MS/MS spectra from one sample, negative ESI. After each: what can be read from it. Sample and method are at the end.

{"spectrum": "F1", "ce": 35, "pepmass": 303.0503, "z": "1-", "mass": [92.0250,135.0309,267.0732], "h": [0.03,1.00,0.59], "assignment": ["","C5H3N4O- (piece *n1cnc2c(=O)nc[nH]c21)","C10H11N4O5- loss of HCl"]}
ID: [M+Cl]- of C10H12N4O5, probably Inosine, O=c1nc[nH]c2c1ncn2C1OC(CO)C(O)C1O. (p = 0.78). RT 236 s.
Ranked candidates for C10H12N4O5 [M+Cl]-: 78% Inosine, O=c1nc[nH]c2c1ncn2C1OC(CO)C(O)C1O; 22% something else

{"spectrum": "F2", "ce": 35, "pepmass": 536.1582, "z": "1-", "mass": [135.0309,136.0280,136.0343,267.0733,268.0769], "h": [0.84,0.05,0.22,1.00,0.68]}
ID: Ion formula C20H23N8O10-; adduct and structure open. What was isolated is the M+1 isotope of that ion. (p = 0.97). RT 236 s.

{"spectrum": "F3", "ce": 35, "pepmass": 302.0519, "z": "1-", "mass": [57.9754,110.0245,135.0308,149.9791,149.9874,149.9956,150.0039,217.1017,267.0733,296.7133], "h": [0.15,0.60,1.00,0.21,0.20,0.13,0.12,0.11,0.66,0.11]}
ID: Ion formula C11H12NO9-; adduct and structure open. A better scan would help confirm this. RT 237 s.

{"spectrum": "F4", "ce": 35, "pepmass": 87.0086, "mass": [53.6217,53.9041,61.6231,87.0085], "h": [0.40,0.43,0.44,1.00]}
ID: Best ion formula, uncertain: C3H3O3-. Possibly formed in the source. Much of the strong signal is not assigned to this ion. RT 237 s.

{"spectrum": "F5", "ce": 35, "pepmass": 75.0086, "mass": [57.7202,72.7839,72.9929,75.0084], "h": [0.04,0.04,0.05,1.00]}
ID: Ion formula C2H3O3-; adduct and structure open. A better scan would help confirm this. RT 237 s.

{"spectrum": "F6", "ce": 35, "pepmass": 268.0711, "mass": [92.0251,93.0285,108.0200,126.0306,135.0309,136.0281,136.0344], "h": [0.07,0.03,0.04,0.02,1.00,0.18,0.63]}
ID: Not annotated. The spectrum may be mixed. RT 237 s.

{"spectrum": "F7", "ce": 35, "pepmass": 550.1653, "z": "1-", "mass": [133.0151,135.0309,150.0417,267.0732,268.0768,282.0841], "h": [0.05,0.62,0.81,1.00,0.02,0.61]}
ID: No annotation. RT 237 s.

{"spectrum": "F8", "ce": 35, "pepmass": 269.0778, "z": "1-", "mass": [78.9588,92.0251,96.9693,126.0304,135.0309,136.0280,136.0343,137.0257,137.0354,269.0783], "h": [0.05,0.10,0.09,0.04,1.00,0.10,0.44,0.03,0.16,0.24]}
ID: Unknown. RT 238 s.

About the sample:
Organism: Homo sapiens
MS platform: Thermo Fusion Tribrid Orbitrap
Clinical group: non-IBD control
Treatment: none (non-IBD control)
Material: colon biopsy
Sample: sample source: Biopsy; chromatography: Reversed phase; ACQUITY UPLC CSH C18 (100 x 1 mm, 1.7 um); factor: Control
Title: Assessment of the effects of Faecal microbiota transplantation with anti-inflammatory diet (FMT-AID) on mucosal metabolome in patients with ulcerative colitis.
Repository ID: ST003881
